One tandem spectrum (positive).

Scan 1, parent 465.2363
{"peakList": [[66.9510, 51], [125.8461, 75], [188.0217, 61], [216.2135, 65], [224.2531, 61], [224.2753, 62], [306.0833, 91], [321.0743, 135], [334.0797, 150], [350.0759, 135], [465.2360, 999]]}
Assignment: Tentative composition C25H34N2NaO5+. Another ion of the same compound would help confirm this. Observed at 3.4 min.

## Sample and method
Source given for the study: environmental samples
MS platform: Q Exactive
Sample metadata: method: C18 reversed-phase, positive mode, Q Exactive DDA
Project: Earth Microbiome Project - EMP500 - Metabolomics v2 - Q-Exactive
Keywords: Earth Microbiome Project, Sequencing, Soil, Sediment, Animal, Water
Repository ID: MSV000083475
